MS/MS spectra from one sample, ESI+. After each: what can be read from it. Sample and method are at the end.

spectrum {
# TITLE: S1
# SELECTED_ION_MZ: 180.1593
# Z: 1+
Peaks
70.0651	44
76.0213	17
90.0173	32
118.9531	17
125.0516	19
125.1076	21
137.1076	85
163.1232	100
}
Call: No confident formula. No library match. Eluted at 20.2 min.

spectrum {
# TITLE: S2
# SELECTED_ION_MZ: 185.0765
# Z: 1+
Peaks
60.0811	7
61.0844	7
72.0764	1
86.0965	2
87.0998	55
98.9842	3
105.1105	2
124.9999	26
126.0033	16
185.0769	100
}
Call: Ion formula C5H15NO4P+; adduct and structure open. The selected precursor is its M+1 isotope peak. The spectrum may be mixed. Eluted at 20.2 min.

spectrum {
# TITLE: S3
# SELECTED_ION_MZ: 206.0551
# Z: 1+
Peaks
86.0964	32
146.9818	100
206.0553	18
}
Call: Likely Phosphocholine, C[N+](C)(C)CCOP(=O)([O-])O (C5H14NO4P, [M+Na]+). Class: Organic phosphoric acids and derivatives. (p = 0.90). Eluted at 20.4 min.
Chance of each structure for C5H14NO4P [M+Na]+: Phosphocholine, C[N+](C)(C)CCOP(=O)([O-])O: 0.90; not listed: 0.10
Peak assignments: 206.0553: precursor; 146.9818: C2H5NaO4P+ (loss of C3H9N); 86.0964: C5H12N+ (loss of H2NaO4P)

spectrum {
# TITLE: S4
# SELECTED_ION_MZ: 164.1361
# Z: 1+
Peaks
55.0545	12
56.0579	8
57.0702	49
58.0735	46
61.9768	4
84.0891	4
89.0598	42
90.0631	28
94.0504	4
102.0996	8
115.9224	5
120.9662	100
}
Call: No confident formula. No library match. Eluted at 20.4 min.

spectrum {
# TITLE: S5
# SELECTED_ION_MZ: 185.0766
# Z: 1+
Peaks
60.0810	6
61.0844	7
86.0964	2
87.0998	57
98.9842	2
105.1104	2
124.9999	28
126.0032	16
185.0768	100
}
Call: Ion formula C5H15NO4P+; adduct and structure open. The selected precursor is its M+1 isotope peak. The spectrum may be mixed. Eluted at 20.4 min.

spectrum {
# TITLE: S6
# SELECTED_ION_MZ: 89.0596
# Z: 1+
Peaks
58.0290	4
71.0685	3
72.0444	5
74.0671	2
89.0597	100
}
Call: Best ion formula, uncertain: C4H9O2+. Eluted at 20.4 min.

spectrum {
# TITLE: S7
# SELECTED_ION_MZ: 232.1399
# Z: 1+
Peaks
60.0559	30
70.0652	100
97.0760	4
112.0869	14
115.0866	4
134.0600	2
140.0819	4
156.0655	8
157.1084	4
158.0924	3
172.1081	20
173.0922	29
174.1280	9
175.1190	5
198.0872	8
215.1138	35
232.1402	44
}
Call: [M+H]+ of C8H17N5O3; a weak lead is Gly-Arg, N=C(N)NCCCC(NC(=O)CN)C(=O)O or something close to it. Class: Carboxylic acids and derivatives. (p = 0.52). Eluted at 20.4 min.
Chance of each structure for C8H17N5O3 [M+H]+: Gly-Arg, N=C(N)NCCCC(NC(=O)CN)C(=O)O: 0.37; Arginylglycine, N=C(N)NCCCC(N)C(=O)NCC(=O)O: 0.03; not listed: 0.60
Peak assignments: 232.1402: precursor; 215.1138: C8H15N4O3+ (loss of NH3); 175.1190: C6H15N4O2+ (loss of C2H3NO); 173.0922: C7H13N2O3+ (loss of CH5N3); 172.1081: C7H14N3O2+ (loss of CH4N2O); 115.0866: C5H11N2O+ (loss of C3H7N3O2); 112.0869: C5H10N3+ (loss of C3H8N2O3); 70.0652: C4H8N+ (loss of C4H10N4O3)

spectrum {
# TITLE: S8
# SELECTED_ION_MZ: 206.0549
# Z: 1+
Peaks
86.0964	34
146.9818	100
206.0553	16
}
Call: Likely Phosphocholine, C[N+](C)(C)CCOP(=O)([O-])O (C5H14NO4P, [M+Na]+). Class: Organic phosphoric acids and derivatives. (p = 0.89). Eluted at 20.5 min.
Chance of each structure for C5H14NO4P [M+Na]+: Phosphocholine, C[N+](C)(C)CCOP(=O)([O-])O: 0.89; not listed: 0.11
Peak assignments: 206.0553: precursor; 146.9818: C2H5NaO4P+ (loss of C3H9N); 86.0964: C5H12N+ (loss of H2NaO4P)

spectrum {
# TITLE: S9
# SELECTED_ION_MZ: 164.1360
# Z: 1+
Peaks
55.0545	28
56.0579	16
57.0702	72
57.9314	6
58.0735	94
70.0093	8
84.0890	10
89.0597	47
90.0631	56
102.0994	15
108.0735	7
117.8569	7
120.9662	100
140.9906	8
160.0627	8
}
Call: No confident formula. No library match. Eluted at 20.5 min.

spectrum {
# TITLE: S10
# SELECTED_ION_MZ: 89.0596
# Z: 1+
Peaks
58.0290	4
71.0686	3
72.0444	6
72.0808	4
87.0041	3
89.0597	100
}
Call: Best ion formula, uncertain: C4H9O2+. This ion alone may not settle the call. Eluted at 20.6 min.

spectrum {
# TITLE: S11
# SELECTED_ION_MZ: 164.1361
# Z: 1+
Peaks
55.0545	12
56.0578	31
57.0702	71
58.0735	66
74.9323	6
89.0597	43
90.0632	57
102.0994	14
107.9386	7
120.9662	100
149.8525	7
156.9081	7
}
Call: No confident formula. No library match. Eluted at 20.6 min.

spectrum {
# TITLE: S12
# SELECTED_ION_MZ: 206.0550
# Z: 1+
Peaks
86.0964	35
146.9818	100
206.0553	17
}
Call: Likely Phosphocholine, C[N+](C)(C)CCOP(=O)([O-])O (C5H14NO4P, [M+Na]+). Class: Organic phosphoric acids and derivatives. (p = 0.89). Eluted at 20.6 min.
Chance of each structure for C5H14NO4P [M+Na]+: Phosphocholine, C[N+](C)(C)CCOP(=O)([O-])O: 0.89; not listed: 0.11
Peak assignments: 206.0553: precursor; 146.9818: C2H5NaO4P+ (loss of C3H9N); 86.0964: C5H12N+ (loss of H2NaO4P)

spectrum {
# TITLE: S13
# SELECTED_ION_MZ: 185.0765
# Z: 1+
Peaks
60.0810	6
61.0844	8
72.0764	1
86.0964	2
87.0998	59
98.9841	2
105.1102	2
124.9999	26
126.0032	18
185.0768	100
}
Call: Ion formula C5H15NO4P+; adduct and structure open. The selected precursor is its M+1 isotope peak. The spectrum may be mixed. Eluted at 20.6 min.

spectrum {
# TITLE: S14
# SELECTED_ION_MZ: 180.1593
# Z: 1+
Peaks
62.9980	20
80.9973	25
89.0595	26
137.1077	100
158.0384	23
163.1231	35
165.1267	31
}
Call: No confident formula. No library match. Eluted at 20.6 min.

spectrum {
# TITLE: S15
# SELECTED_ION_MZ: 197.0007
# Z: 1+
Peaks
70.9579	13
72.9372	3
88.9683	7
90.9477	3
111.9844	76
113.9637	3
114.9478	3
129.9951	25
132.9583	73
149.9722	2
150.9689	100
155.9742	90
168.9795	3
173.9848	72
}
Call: Likely inorganic or metal-containing ion. (p = 0.80). Eluted at 20.6 min.

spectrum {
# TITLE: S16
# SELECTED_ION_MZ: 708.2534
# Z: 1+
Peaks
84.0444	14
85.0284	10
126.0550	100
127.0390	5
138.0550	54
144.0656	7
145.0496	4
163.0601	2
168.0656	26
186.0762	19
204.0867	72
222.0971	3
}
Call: [M+H]+ of C26H45NO21; a weak lead is (a-mannosyl)2-b-mannosyl-N-acetylglucosamine, CC(=O)NC1C(O)OC(CO)C(OC2OC(CO)C(O)C(OC3OC(CO)C(O)C(OC4OC(CO)C(O)C(O)C4O)C3O)C2O)C1O or something close to it. Class: Organooxygen compounds. (p = 0.53). Eluted at 20.7 min.
Peak assignments: 204.0867: C8H14NO5+; 186.0762: C8H12NO4+; 168.0656: C8H10NO3+; 144.0656: C6H10NO3+; 138.0550: C7H8NO2+; 127.0390: C6H7O3+; 126.0550: C6H8NO2+; 85.0284: C4H5O2+; 84.0444: C4H6NO+

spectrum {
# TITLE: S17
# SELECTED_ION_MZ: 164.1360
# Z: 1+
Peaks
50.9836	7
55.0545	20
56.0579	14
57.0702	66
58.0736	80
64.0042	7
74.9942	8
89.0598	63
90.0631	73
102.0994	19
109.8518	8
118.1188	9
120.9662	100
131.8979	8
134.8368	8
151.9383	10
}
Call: No confident formula. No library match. Eluted at 20.7 min.

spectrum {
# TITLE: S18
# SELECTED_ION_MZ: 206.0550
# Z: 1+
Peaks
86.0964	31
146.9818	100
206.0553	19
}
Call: Likely Phosphocholine, C[N+](C)(C)CCOP(=O)([O-])O (C5H14NO4P, [M+Na]+). Class: Organic phosphoric acids and derivatives. (p = 0.89). Eluted at 20.7 min.
Chance of each structure for C5H14NO4P [M+Na]+: Phosphocholine, C[N+](C)(C)CCOP(=O)([O-])O: 0.89; not listed: 0.11
Peak assignments: 206.0553: precursor; 146.9818: C2H5NaO4P+ (loss of C3H9N); 86.0964: C5H12N+ (loss of H2NaO4P)

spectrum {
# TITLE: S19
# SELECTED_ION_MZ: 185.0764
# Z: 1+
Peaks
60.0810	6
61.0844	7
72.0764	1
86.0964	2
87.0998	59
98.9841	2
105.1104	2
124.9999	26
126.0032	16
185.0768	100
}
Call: Ion formula C5H15NO4P+; adduct and structure open. The selected precursor is its M+1 isotope peak. The spectrum may be mixed. Eluted at 20.7 min.

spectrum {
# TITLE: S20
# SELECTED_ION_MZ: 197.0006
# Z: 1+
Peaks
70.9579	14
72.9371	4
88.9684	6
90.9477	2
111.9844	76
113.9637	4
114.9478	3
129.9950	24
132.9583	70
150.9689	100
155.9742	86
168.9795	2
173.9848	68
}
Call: Likely inorganic or metal-containing ion. (p = 0.80). Eluted at 20.8 min.

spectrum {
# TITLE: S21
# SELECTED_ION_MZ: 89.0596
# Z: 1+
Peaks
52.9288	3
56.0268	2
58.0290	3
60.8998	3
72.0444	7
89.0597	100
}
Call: Best ion formula, uncertain: C4H9O2+. This ion alone may not settle the call. Eluted at 20.8 min.

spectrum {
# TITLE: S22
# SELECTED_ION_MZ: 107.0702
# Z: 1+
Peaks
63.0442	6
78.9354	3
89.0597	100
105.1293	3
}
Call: Likely Diethylene glycol, OCCOCCO (C4H10O3, [M+H]+). Class: Organooxygen compounds. (p = 0.70). Eluted at 20.8 min.
Chance of each structure for C4H10O3 [M+H]+: Diethylene glycol, OCCOCCO: 0.70; not listed: 0.30
Peak assignments: 89.0597: C4H9O2+ (loss of H2O); 63.0442: C2H7O2+ (loss of C2H4O)

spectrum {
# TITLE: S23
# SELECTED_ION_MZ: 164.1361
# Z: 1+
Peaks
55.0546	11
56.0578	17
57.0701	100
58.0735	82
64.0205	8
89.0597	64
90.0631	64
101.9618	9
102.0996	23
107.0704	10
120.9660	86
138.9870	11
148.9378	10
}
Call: No confident formula. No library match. Eluted at 20.8 min.

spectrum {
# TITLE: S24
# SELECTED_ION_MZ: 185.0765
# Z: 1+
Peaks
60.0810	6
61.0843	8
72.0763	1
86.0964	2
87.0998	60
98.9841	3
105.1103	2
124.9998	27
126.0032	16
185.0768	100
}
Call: Ion formula C5H15NO4P+; adduct and structure open. The selected precursor is its M+1 isotope peak. The spectrum may be mixed. Eluted at 20.8 min.

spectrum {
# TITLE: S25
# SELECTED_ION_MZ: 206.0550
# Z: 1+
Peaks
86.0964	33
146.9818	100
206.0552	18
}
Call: Likely Phosphocholine, C[N+](C)(C)CCOP(=O)([O-])O (C5H14NO4P, [M+Na]+). Class: Organic phosphoric acids and derivatives. (p = 0.89). Eluted at 20.8 min.
Chance of each structure for C5H14NO4P [M+Na]+: Phosphocholine, C[N+](C)(C)CCOP(=O)([O-])O: 0.89; not listed: 0.11
Peak assignments: 206.0552: precursor; 146.9818: C2H5NaO4P+ (loss of C3H9N); 86.0964: C5H12N+ (loss of H2NaO4P)

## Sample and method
Organism: Mus musculus
Mass spectrometer: Thermo Exactive Plus Orbitrap
This injection: time: 9 h; treatment: medium control (no LPS, complete medium); material: bone marrow-derived macrophages; genotype: wild type; method: HILIC, positive mode; chromatography: HILIC; XBridge BEH Amide (150 x 2.1mm, 2.5um)
Study: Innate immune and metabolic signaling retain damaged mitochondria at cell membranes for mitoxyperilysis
